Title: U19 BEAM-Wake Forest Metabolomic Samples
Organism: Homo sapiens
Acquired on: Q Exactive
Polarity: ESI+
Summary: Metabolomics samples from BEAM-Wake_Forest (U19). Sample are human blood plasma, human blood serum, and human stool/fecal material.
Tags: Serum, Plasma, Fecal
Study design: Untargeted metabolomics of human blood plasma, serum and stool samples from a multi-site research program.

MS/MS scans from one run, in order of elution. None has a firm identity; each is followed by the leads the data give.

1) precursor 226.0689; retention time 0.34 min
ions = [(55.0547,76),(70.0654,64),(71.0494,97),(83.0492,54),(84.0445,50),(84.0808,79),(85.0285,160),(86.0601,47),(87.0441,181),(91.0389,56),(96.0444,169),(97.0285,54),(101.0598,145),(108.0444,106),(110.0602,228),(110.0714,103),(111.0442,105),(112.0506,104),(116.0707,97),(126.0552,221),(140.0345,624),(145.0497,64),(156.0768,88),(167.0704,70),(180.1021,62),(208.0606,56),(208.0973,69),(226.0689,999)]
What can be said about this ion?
Likely formula C8H13NO5 ([M+Na]+, ion C8H13NNaO5+). Another ion of the same compound would help confirm this.
Fragment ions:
226.0689: C8H13NNaO5+ (precursor)
145.0497: C6H9O4+ (loss of C2H4NNaO)
140.0345: C6H6NO3+ (loss of C2H7NaO2)
126.0552: C6H8NO2+ (loss of C2H5NaO3)
116.0707: C5H10NO2+ (loss of C3H3NaO3)
111.0442: C6H7O2+ (loss of C2H6NNaO3)
110.0602: C6H8NO+ (loss of C2H5NaO4)
108.0444: C6H6NO+ (loss of C2H7NaO4)
101.0598: C5H9O2+ (loss of C3H4NNaO3)
97.0285: C5H5O2+ (loss of C3H8NNaO3)
96.0444: C5H6NO+ (loss of C3H7NaO4)
91.0389: C3H7O3+ (loss of C5H6NNaO2)
87.0441: C4H7O2+ (loss of C4H6NNaO3)
86.0601: C4H8NO+ (loss of C4H5NaO4)
85.0285: C4H5O2+ (loss of C4H8NNaO3)
84.0808: C5H10N+ (loss of C3H3NaO5)
84.0445: C4H6NO+ (loss of C4H7NaO4)
83.0492: C5H7O+ (loss of C3H6NNaO4)
71.0494: C4H7O+ (loss of C4H6NNaO4)
70.0654: C4H8N+ (loss of C4H5NaO5)
55.0547: C4H7+ (loss of C4H6NNaO5)

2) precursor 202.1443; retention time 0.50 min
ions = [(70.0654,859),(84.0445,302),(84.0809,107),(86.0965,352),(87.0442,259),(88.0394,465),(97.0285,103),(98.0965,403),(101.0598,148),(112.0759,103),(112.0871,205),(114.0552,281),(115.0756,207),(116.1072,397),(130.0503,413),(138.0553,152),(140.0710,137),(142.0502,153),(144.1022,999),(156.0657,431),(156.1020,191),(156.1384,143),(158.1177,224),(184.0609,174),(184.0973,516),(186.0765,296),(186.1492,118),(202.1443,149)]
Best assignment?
Tentative composition C10H20NO3+.
Fragment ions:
202.1443: C10H20NO3+ (precursor)
158.1177: C8H16NO2+ (loss of C2H4O)
156.1384: C9H18NO+ (loss of CH2O2)
156.1020: C8H14NO2+ (loss of C2H6O)
144.1022: C7H14NO2+ (loss of C3H6O)
140.0710: C7H10NO2+ (loss of C3H10O)
130.0503: C5H8NO3+ (loss of C5H12)
116.1072: C6H14NO+ (loss of C4H6O2)
115.0756: C6H11O2+ (loss of C4H9NO)
114.0552: C5H8NO2+ (loss of C5H12O)
112.0759: C6H10NO+ (loss of C4H10O2)
101.0598: C5H9O2+ (loss of C5H11NO)
98.0965: C6H12N+ (loss of C4H8O3)
97.0285: C5H5O2+ (loss of C5H15NO)
88.0394: C3H6NO2+ (loss of C7H14O)
87.0442: C4H7O2+ (loss of C6H13NO)
86.0965: C5H12N+ (loss of C5H8O3)
84.0809: C5H10N+ (loss of C5H10O3)
84.0445: C4H6NO+ (loss of C6H14O2)
70.0654: C4H8N+ (loss of C6H12O3)

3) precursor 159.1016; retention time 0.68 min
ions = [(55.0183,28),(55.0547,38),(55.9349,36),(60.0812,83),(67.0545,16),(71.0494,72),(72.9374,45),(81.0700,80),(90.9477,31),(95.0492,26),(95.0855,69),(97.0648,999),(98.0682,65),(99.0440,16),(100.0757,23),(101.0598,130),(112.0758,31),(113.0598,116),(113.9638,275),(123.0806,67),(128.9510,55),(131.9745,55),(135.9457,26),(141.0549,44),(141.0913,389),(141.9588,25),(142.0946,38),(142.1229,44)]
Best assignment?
Likely formula C8H14O3 ([M+H]+, ion C8H15O3+).
Fragment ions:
141.0913: C8H13O2+ (loss of H2O)
123.0806: C8H11O+ (loss of 2 H2O)
113.0598: C6H9O2+ (loss of C2H6O)
101.0598: C5H9O2+ (loss of C3H6O)
97.0648: C6H9O+ (loss of C2H6O2)
95.0855: C7H11+ (loss of CH2O2 + H2O)
81.0700: C6H9+ (loss of C2H6O3)
71.0494: C4H7O+ (loss of C4H8O2)

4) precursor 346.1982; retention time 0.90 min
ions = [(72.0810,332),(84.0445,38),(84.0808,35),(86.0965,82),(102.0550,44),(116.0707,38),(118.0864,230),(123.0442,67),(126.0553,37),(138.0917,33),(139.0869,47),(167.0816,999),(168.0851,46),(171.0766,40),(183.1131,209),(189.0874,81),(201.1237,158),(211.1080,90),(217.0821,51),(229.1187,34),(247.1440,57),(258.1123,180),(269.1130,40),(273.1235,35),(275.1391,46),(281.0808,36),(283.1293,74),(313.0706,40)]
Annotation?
Tentatively Glu-Val-Val, CC(C)C(NC(=O)C(NC(=O)C(N)CCC(=O)O)C(C)C)C(=O)O or a related isomer (C15H27N3O6, [M+H]+). Class: Polypeptides.
Fragment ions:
283.1293: C13H19N2O5+ (loss of C2H9NO)
275.1391: C15H19N2O3+ (loss of H9NO3)
247.1440: C14H19N2O2+ (loss of CH9NO4)
217.0821: C8H13N2O5+ (loss of C7H15NO)
211.1080: C10H15N2O3+ (loss of C5H13NO3)
201.1237: C9H17N2O3+ (loss of C6H11NO3)
189.0874: C7H13N2O4+ (loss of C8H15NO2)
183.1131: C9H15N2O2+ (loss of C6H13NO4)
167.0816: C8H11N2O2+ (loss of C7H17NO4)
139.0869: C7H11N2O+
123.0442: C7H7O2+
118.0864: C5H12NO2+
102.0550: C4H8NO2+
86.0965: C5H12N+
72.0810: C4H10N+
Structure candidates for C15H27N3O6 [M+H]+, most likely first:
41% Glu-Val-Val, CC(C)C(NC(=O)C(NC(=O)C(N)CCC(=O)O)C(C)C)C(=O)O
59% something else

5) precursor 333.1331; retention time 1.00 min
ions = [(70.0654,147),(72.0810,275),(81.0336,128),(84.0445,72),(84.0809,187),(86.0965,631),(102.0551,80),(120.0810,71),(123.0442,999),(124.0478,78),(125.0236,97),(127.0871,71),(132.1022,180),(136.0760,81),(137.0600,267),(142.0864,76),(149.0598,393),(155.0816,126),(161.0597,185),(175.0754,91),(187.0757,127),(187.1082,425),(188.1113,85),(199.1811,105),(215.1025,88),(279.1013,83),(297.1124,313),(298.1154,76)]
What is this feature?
Losses from the precursor: 2 H2O to 297.1124, C6H10O4 to 187.0757. By mass alone: 155.0816 C7H11N2O2+, 142.0864 C7H12NO2+, 137.0600 C8H9O2+, 136.0760 C8H10NO+, 132.1022 C6H14NO2+, 127.0871 C6H11N2O+, 125.0236 C6H5O3+, 123.0442 C7H7O2+, 120.0810 C8H10N+, 102.0551 C4H8NO2+, 86.0965 C5H12N+, 84.0809 C5H10N+, 84.0445 C4H6NO+, 81.0336 C5H5O+, 72.0810 C4H10N+, 70.0654 C4H8N+. Commonly read as 86.0965 (leucine or isoleucine immonium), 84.0809 (lysine or pipecolate immonium), though other structures fit.

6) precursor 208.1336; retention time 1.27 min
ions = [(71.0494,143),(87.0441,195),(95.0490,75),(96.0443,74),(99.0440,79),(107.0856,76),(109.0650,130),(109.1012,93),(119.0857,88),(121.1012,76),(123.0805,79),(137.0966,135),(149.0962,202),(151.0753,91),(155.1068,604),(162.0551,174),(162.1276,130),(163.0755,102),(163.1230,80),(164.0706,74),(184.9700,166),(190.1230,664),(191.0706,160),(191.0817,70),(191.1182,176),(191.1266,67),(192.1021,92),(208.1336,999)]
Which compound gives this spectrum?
Tentative composition C12H18NO2+.
Fragment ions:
208.1336: C12H18NO2+ (precursor)
192.1021: C11H14NO2+ (loss of CH4)
190.1230: C12H16NO+ (loss of H2O)
164.0706: C9H10NO2+ (loss of C3H8)
163.0755: C10H11O2+ (loss of C2H7N)
162.1276: C11H16N+ (loss of CH2O2)
155.1068: C9H15O2+ (loss of C3H3N)
151.0753: C9H11O2+ (loss of C3H7N)
149.0962: C10H13O+ (loss of C2H5NO)
137.0966: C9H13O+ (loss of C3H5NO)
123.0805: C8H11O+ (loss of C4H7NO)
121.1012: C9H13+ (loss of C3H5NO2)
119.0857: C9H11+ (loss of C3H7NO2)
109.1012: C8H13+ (loss of C4H5NO2)
109.0650: C7H9O+ (loss of C5H9NO)
107.0856: C8H11+ (loss of C4H7NO2)
99.0440: C5H7O2+ (loss of C7H11N)
96.0443: C5H6NO+ (loss of C7H12O)
95.0490: C6H7O+ (loss of C6H11NO)
87.0441: C4H7O2+ (loss of C8H11N)
71.0494: C4H7O+ (loss of C8H11NO)

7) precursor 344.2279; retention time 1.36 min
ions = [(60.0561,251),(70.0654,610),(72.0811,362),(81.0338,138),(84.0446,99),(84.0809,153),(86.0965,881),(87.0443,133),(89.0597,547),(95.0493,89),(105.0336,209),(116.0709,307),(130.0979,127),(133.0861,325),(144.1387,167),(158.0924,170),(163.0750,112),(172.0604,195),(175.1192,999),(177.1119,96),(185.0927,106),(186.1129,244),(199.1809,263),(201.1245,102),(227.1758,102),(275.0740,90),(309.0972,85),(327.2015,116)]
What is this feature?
Tentative composition C15H30N5O4+.
Fragment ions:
227.1758: C12H23N2O2+ (loss of C3H7N3O2)
201.1245: C9H17N2O3+ (loss of C6H13N3O)
199.1809: C11H23N2O+ (loss of C4H7N3O3)
186.1129: C9H16NO3+ (loss of C6H14N4O)
185.0927: C8H13N2O3+ (loss of C7H17N3O)
175.1192: C6H15N4O2+ (loss of C9H15NO2)
172.0604: C7H10NO4+ (loss of C8H20N4)
163.0750: C10H11O2+ (loss of C5H19N5O2)
158.0924: C6H12N3O2+ (loss of C9H18N2O2)
144.1387: C8H18NO+
130.0979: C5H12N3O+
116.0709: C5H10NO2+
105.0336: C7H5O+
95.0493: C6H7O+
87.0443: C4H7O2+
86.0965: C5H12N+
84.0809: C5H10N+
84.0446: C4H6NO+
81.0338: C5H5O+
72.0811: C4H10N+
70.0654: C4H8N+

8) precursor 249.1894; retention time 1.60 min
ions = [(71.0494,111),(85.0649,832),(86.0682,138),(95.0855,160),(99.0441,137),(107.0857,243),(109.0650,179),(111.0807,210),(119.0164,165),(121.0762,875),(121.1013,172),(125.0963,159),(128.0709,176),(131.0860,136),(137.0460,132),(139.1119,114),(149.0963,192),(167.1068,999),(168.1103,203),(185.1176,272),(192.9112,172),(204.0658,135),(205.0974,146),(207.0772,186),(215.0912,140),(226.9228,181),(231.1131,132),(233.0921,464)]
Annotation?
No confident match or formula.

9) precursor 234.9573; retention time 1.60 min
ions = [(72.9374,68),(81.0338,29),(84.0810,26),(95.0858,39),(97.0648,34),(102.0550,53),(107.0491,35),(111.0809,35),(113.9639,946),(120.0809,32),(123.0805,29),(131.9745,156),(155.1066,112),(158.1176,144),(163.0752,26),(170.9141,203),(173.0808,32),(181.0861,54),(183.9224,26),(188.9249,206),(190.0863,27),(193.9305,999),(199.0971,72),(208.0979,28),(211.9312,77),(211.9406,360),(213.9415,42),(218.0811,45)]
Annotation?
Likely inorganic or metal-containing ion.

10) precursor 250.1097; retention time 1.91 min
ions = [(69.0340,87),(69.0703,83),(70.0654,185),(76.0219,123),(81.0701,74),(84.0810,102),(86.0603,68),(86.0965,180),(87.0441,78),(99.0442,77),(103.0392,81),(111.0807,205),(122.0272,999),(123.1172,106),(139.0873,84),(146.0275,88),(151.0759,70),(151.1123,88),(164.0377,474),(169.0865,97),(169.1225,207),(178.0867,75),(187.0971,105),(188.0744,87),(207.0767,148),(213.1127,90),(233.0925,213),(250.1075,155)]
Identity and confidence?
Likely formula C10H19NO4S ([M+H]+, ion C10H20NO4S+). A better scan would help confirm this.
Fragment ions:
188.0744: C8H14NO2S+ (loss of C2H6O2)
187.0971: C9H15O4+ (loss of CH5NS)
178.0867: C10H12NO2+ (loss of H8O2S)
169.1225: C10H17O2+ (loss of H3NO2S)
169.0865: C9H13O3+ (loss of CH7NOS)
164.0377: C5H10NO3S+ (loss of C5H10O)
151.1123: C10H15O+ (loss of H5NO3S)
151.0759: C9H11O2+ (loss of CH9NO2S)
146.0275: C5H8NO2S+ (loss of C5H12O2)
123.1172: C9H15+ (loss of CH5NO4S)
122.0272: C3H8NO2S+ (loss of C7H12O2)
111.0807: C7H11O+ (loss of C3H9NO3S)
103.0392: C4H7O3+ (loss of C6H13NOS)
99.0442: C5H7O2+ (loss of C5H13NO2S)
87.0441: C4H7O2+ (loss of C6H13NO2S)
86.0965: C5H12N+ (loss of C5H8O4S)
86.0603: C4H8NO+ (loss of C6H12O3S)
84.0810: C5H10N+ (loss of C5H10O4S)
81.0701: C6H9+ (loss of C4H11NO4S)
76.0219: C2H6NS+ (loss of C8H14O4)
70.0654: C4H8N+ (loss of C6H12O4S)
69.0703: C5H9+ (loss of C5H11NO4S)
69.0340: C4H5O+ (loss of C6H15NO3S)
Structure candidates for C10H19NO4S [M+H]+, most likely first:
12% N-acetylfelinine*, CC(=O)NC(CSC(C)(C)CCO)C(=O)O
3% CC(=O)NC(CSCCC(C)(C)O)C(=O)O
85% something else

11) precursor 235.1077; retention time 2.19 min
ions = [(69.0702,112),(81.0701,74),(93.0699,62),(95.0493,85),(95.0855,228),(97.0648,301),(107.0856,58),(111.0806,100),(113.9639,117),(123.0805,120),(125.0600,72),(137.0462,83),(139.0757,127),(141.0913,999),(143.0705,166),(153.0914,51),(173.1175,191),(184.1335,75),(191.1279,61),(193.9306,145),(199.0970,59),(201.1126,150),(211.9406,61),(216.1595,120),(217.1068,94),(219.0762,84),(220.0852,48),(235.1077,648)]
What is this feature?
Likely formula C12H14N2O3 ([M+H]+, ion C12H15N2O3+).
Fragment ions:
235.1077: C12H15N2O3+ (precursor)
219.0762: C11H11N2O3+ (loss of CH4)
153.0914: C9H13O2+ (loss of C3H2N2O)
143.0705: C7H11O3+ (loss of C5H4N2)
141.0913: C8H13O2+ (loss of C4H2N2O)
139.0757: C8H11O2+ (loss of C4H4N2O)
125.0600: C7H9O2+ (loss of C5H6N2O)
123.0805: C8H11O+ (loss of C4H4N2O2)
111.0806: C7H11O+ (loss of C5H4N2O2)
107.0856: C8H11+ (loss of C4H4N2O3)
97.0648: C6H9O+ (loss of C6H6N2O2)
95.0855: C7H11+ (loss of C5H4N2O3)
95.0493: C6H7O+ (loss of C6H8N2O2)
93.0699: C7H9+ (loss of C5H6N2O3)
81.0701: C6H9+ (loss of C6H6N2O3)
69.0702: C5H9+ (loss of C7H6N2O3)

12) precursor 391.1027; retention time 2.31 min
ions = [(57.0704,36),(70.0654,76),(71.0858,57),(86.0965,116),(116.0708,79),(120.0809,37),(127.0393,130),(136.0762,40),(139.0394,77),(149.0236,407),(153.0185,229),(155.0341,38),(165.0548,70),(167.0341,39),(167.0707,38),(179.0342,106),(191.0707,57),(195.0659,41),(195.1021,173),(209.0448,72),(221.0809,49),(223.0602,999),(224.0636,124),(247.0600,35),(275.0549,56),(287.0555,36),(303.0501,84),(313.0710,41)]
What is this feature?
By mass alone: 139.0394 C7H7O3+, 127.0393 C6H7O3+, 116.0708 C5H10NO2+, 86.0965 C5H12N+, 71.0858 C5H11+, 70.0654 C4H8N+.

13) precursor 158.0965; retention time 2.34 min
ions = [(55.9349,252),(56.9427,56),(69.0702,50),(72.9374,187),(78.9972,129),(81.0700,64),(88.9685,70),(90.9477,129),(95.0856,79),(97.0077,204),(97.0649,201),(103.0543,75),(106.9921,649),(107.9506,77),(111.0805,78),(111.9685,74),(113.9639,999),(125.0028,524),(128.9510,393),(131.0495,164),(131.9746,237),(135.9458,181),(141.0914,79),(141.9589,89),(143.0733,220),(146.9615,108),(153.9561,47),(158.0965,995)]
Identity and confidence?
Tentative composition C11H12N+. This spectrum alone may not be enough to confirm it. Some main peaks are unassigned, so the spectrum may be mixed.

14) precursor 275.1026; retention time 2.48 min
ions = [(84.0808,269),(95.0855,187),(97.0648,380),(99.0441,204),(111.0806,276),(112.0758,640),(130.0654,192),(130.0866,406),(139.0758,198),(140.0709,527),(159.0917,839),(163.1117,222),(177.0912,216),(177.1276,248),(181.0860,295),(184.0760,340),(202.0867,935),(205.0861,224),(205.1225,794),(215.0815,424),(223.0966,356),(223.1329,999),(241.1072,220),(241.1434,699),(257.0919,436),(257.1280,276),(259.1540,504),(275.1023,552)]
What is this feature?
Losses from the precursor: H2O to 257.0919, C2H4O2 to 215.0815. By mass alone: 163.1117 C11H15O+, 159.0917 C10H11N2+, 140.0709 C7H10NO2+, 139.0758 C8H11O2+, 130.0654 C9H8N+, 112.0758 C6H10NO+, 111.0806 C7H11O+, 99.0441 C5H7O2+, 97.0648 C6H9O+, 95.0855 C7H11+, 84.0808 C5H10N+. Commonly read as 159.0917 (tryptophan immonium), 130.0654 (indole methylene), 84.0808 (lysine or pipecolate immonium), though other structures fit.

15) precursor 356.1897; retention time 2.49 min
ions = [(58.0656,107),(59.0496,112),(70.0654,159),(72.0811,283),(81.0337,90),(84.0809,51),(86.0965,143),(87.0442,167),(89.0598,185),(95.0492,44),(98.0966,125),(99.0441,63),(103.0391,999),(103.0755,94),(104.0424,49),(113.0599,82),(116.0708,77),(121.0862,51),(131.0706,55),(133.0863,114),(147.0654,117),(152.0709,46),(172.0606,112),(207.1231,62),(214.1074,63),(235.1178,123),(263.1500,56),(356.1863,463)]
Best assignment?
By mass alone: 172.0606 C7H10NO4+, 147.0654 C6H11O4+, 133.0863 C6H13O3+, 131.0706 C6H11O3+, 121.0862 C5H13O3+, 116.0708 C5H10NO2+, 113.0599 C6H9O2+, 103.0755 C5H11O2+, 103.0391 C4H7O3+, 99.0441 C5H7O2+, 98.0966 C6H12N+, 89.0598 C4H9O2+, 87.0442 C4H7O2+, 86.0965 C5H12N+, 84.0809 C5H10N+, 81.0337 C5H5O+, 72.0811 C4H10N+, 70.0654 C4H8N+, 59.0496 C3H7O+, 58.0656 C3H8N+. Commonly read as 89.0598 (polyethylene glycol unit), 70.0654 (proline immonium), though other structures fit. Tentative formulas, best first: C18H30NO4S+, score 0.33.
